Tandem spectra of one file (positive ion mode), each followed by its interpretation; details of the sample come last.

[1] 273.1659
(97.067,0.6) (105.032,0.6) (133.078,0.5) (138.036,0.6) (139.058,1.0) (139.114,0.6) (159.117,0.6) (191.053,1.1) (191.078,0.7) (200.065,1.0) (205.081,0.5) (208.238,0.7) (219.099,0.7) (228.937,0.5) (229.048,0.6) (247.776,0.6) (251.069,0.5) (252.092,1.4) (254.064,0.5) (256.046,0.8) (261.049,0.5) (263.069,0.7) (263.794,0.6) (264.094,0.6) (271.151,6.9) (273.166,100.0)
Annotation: The ion is C12H26NaO5+. This ion alone may not settle the call. RT 2.3 min.

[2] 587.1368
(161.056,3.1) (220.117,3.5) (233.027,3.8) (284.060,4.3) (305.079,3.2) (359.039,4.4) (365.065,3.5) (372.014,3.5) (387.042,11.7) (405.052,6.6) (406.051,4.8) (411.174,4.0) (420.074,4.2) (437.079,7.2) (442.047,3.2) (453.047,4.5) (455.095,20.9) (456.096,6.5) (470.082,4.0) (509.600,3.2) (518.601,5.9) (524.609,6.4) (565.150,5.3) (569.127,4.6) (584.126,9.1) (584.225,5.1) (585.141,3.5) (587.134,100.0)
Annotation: The ion is C26H28NaO14+. RT 2.3 min.

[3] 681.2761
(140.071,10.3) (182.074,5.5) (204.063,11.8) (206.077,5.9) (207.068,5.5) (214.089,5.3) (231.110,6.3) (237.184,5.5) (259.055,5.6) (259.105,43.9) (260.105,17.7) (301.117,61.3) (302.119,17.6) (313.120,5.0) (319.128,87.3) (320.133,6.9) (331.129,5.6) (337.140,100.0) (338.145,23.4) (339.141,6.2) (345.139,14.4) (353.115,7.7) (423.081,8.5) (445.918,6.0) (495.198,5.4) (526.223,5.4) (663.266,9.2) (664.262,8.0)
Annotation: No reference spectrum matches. Formula candidates: C34H41N4O11+, score 0.10. By mass alone: 140.071 C7H10NO2+. RT 2.4 min.

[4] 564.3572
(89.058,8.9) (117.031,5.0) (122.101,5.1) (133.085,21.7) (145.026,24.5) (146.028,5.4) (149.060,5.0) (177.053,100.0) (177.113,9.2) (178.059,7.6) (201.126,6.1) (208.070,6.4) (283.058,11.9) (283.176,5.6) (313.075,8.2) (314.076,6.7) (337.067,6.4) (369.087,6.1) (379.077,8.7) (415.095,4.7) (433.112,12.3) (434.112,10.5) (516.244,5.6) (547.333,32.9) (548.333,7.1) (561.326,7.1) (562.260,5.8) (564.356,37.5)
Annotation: Tentatively dodecaethylene glycol, OCCOCCOCCOCCOCCOCCOCCOCCOCCOCCOCCOCCO (C24H50O13, [M+NH4]+). Confidence 0.68. RT 2.4 min.
Fragment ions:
- m/z 89.058 C4H9O2+
- m/z 133.085 C6H13O3+
- m/z 149.060 C9H9O2+
- m/z 177.053 C10H9O3+
- m/z 201.126 C14H17O+
- m/z 547.333 C24H51O13+ (loss of NH3)
- m/z 564.356 precursor
Structure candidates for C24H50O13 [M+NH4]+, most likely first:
- dodecaethylene glycol, OCCOCCOCCOCCOCCOCCOCCOCCOCCOCCOCCOCCO: 68%
- other: 32%

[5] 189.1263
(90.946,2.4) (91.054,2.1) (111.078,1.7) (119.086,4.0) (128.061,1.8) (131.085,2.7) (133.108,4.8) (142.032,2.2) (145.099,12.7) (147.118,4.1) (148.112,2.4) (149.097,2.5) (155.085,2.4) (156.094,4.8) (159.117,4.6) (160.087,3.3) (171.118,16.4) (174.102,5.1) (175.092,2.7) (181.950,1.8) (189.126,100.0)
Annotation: The ion is C13H17O+. This scan alone may not settle the call. RT 2.2 min.

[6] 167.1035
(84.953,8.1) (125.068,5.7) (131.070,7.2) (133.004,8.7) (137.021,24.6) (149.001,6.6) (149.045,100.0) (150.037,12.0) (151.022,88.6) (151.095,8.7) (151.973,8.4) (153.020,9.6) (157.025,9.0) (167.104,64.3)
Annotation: Reads as siloxane background ion. This scan alone may not settle the call. Confidence 0.84. RT 2.4 min.

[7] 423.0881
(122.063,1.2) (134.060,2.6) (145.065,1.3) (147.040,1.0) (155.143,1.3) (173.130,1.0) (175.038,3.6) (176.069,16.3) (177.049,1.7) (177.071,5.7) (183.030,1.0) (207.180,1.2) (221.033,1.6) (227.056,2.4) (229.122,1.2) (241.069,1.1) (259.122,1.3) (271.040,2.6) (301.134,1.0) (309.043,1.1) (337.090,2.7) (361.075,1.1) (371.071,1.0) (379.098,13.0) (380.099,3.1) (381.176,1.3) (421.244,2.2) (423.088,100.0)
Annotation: Best ion formula, uncertain: C17H20NaO11+. This scan alone may not settle the call. RT 2.4 min.

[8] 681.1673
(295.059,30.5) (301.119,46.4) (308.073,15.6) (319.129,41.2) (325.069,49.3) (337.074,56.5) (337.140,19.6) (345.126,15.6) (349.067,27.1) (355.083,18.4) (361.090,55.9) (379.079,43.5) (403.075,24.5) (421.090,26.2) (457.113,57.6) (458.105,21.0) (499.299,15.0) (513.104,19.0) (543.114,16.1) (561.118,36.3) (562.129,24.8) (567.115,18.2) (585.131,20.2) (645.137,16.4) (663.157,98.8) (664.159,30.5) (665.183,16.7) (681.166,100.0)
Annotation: Best ion formula, uncertain: C30H33O18+. Confidence 0.58. RT 2.1 min.
Fragment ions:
- m/z 295.059 C17H11O5+
- m/z 301.119 C21H17O2+
- m/z 319.129 C21H19O3+
- m/z 325.069 C18H13O6+
- m/z 337.074 C12H17O11+
- m/z 337.140 C21H21O4+
- m/z 345.126 C26H17O+
- m/z 349.067 C20H13O6+
- m/z 355.083 C12H19O12+
- m/z 361.090 C18H17O8+
- m/z 379.079 C21H15O7+
- m/z 421.090 C23H17O8+
- m/z 513.104 C18H25O17+
- m/z 561.118 C26H25O14+
- m/z 567.115 C21H27O18+
- m/z 645.137 C30H29O16+ (loss of 2 H2O)
- m/z 681.166 precursor
Structure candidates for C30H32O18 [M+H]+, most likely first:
- O=C(O)CC(=O)OC1C(CO)OC(c2c(O)c(C3OC(CO)C(O)C(O)C3O)c3oc(-c4ccc(O)cc4)cc(=O)c3c2O)C(O)C1O: 6%
- O=C(O)CC(=O)OCC1OC(c2c(O)cc(O)c3c(=O)cc(-c4ccc(O)cc4)oc23)C(OC2OC(CO)C(O)C(O)C2O)C(O)C1O: 4%
- other: 90%

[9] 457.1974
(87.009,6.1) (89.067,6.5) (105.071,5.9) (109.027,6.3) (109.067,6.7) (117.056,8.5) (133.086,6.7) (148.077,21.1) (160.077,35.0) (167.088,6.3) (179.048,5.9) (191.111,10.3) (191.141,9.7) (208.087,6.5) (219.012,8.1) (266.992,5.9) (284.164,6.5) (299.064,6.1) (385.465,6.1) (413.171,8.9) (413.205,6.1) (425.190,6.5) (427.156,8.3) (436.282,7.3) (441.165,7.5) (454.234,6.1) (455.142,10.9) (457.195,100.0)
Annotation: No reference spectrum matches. Formula: undetermined. Losses from the precursor: CO2 to 413.205. By mass alone: 133.086 C6H13O3+. Possible markers: 133.086 (polyethylene glycol unit). RT 2.4 min.

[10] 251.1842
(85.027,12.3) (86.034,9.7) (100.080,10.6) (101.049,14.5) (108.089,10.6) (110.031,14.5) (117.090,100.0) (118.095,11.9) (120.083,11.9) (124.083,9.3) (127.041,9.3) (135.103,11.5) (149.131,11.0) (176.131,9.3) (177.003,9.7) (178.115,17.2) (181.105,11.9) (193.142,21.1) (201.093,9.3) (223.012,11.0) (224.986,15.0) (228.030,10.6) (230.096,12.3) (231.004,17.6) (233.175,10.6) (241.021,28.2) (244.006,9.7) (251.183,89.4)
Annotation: Best ion formula, uncertain: C12H27O5+. RT 2.4 min.

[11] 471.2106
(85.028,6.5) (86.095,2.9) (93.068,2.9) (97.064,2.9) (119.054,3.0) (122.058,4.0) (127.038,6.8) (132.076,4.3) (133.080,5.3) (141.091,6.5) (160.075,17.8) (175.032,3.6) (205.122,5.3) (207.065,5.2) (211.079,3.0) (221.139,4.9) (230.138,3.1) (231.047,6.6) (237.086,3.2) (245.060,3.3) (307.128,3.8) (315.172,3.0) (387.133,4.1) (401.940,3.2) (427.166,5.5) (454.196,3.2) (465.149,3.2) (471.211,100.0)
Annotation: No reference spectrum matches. Formula candidates: C25H31N2O7+, score 0.09. By mass alone: 86.095 C5H12N+, 85.028 C4H5O2+. Possible markers: 86.095 (leucine or isoleucine immonium). RT 2.4 min.

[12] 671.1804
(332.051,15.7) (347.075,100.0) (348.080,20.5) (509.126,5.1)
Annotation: C29H35O18+; most likely C29H34O18 as [M+H]+. No structure assigned. Confidence 0.95. RT 2.3 min.
Fragment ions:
- m/z 347.075 C17H15O8+
- m/z 509.126 C23H25O13+
Structure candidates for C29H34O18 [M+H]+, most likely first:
- COc1cc(-c2oc3cc(O)c(OC)c(O)c3c(=O)c2OC2OC(COC3OC(CO)C(O)C(O)C3O)C(O)C(O)C2O)ccc1O: 8%
- Limocitrin 3-O-sophoroside, COc1cc(-c2oc3c(OC)c(O)cc(O)c3c(=O)c2OC2OC(CO)C(O)C(O)C2OC2OC(CO)C(O)C(O)C2O)ccc1O: 3%
- COc1cc(-c2oc3c(OC)c(O)cc(O)c3c(=O)c2OC2OC(COC3OC(CO)C(O)C(O)C3O)C(O)C(O)C2O)ccc1O (in silico): 3%
- other: 86%

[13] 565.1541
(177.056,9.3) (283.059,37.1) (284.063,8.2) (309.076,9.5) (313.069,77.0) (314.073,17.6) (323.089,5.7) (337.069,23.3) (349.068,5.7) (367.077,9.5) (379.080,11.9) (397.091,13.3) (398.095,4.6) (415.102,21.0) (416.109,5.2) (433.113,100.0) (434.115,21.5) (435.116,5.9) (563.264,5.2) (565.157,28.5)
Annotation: [M+H]+ of C26H28O14; a weak lead is O=c1cc(-c2ccc(O)cc2)oc2c(C3OC(CO)C(O)C(O)C3OC3OC(CO)C(O)C3O)c(O)cc(O)c12 or something close to it. Confidence 0.52. RT 2.2 min.
Fragment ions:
- m/z 283.059 C16H11O5+
- m/z 309.076 C18H13O5+
- m/z 313.069 C17H13O6+
- m/z 323.089 C19H15O5+
- m/z 337.069 C19H13O6+
- m/z 367.077 C20H15O7+
- m/z 397.091 C21H17O8+
- m/z 415.102 C21H19O9+
- m/z 433.113 C21H21O10+
- m/z 565.157 precursor
Structure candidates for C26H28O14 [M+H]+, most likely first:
- Isovitexin 2''-O-arabinoside, O=c1cc(-c2ccc(O)cc2)oc2cc(O)c(C3OC(CO)C(O)C(O)C3OC3OCC(O)C(O)C3O)c(O)c12: 10%
- O=c1cc(-c2ccc(O)cc2)oc2c(C3OC(CO)C(O)C(O)C3OC3OCC(O)C(O)C3O)c(O)cc(O)c12: 6%
- O=c1cc(-c2ccc(O)cc2)oc2c(C3OC(CO)C(O)C(O)C3OC3OC(CO)C(O)C3O)c(O)cc(O)c12: 4%
- other: 80%

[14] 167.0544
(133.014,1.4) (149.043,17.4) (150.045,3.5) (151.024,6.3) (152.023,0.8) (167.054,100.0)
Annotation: Best ion formula, uncertain: C5H11O6+. This scan alone may not settle the call. Confidence 0.67. RT 2.4 min.
Fragment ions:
- m/z 133.014 C4H5O5+ (loss of CH6O)
- m/z 149.043 C5H9O5+ (loss of H2O)
- m/z 167.054 precursor

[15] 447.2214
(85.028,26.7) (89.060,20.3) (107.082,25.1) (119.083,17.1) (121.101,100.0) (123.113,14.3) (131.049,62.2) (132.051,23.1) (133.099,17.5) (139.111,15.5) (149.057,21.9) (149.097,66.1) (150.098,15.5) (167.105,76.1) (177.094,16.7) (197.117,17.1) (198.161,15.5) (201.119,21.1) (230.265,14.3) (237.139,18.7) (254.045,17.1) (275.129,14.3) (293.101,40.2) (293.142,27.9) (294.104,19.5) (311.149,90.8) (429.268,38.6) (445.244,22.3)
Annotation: Best ion formula, uncertain: C21H35O10+. RT 2.3 min.

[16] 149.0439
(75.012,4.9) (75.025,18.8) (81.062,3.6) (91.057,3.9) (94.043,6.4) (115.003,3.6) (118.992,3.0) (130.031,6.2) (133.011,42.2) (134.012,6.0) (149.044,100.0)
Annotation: Best ion formula, uncertain: C5H9O5+. This scan alone may not settle the call. RT 2.4 min.

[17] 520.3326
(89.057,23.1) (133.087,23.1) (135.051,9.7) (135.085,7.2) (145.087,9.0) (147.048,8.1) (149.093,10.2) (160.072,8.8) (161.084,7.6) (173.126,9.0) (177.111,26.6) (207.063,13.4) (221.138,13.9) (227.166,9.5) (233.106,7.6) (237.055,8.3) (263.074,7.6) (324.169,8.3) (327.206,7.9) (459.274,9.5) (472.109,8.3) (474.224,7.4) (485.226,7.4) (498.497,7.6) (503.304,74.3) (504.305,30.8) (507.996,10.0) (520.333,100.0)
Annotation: Best ion formula, uncertain: C22H50NO12+. Confidence 0.58. RT 2.3 min.
Fragment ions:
- m/z 177.111 C8H17O4+
- m/z 207.063 C11H11O4+
- m/z 221.138 C10H21O5+
- m/z 263.074 C10H15O8+
- m/z 503.304 C22H47O12+ (loss of NH3)
- m/z 520.333 precursor

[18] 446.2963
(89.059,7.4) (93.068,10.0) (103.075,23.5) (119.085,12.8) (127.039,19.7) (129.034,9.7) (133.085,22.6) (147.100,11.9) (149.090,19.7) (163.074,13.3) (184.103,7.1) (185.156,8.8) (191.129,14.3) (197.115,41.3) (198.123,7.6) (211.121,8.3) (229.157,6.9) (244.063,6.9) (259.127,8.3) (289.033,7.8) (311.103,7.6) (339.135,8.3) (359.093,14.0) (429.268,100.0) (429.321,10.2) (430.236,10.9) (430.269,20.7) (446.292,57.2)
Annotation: C19H44NO10+; most likely C19H40O10 as [M+NH4]+. No structure assigned. This scan alone may not settle the call. Confidence 0.89. RT 2.4 min.
Fragment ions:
- m/z 89.059 C4H9O2+
- m/z 103.075 C5H11O2+
- m/z 119.085 C9H11+
- m/z 127.039 C6H7O3+
- m/z 129.034 C9H5O+
- m/z 133.085 C6H13O3+
- m/z 147.100 C7H15O3+
- m/z 163.074 C10H11O2+
- m/z 197.115 C11H17O3+
- m/z 229.157 C16H21O+
- m/z 244.063 C6H14NO9+
- m/z 429.268 C19H41O10+ (loss of NH3)
- m/z 446.292 precursor
Structure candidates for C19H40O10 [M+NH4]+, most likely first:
- nonaethylene glycol monomethyl ether, COCCOCCOCCOCCOCCOCCOCCOCCOCCO: 42%
- other: 58%

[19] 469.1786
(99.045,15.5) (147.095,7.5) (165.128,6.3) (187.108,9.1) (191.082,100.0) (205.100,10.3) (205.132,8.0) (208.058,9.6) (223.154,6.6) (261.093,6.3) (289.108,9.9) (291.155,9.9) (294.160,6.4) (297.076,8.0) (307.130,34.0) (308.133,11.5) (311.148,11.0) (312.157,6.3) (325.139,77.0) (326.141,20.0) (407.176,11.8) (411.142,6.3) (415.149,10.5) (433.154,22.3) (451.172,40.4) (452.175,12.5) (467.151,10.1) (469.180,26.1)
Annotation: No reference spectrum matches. Formula: undetermined. Losses from the precursor: 2 H2O to 433.154. RT 2.3 min.

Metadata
Source: Citrus sinensis
Mass spectrometer: maXis 4G
Material: leaf
Extract: ethanol (100%)
Title: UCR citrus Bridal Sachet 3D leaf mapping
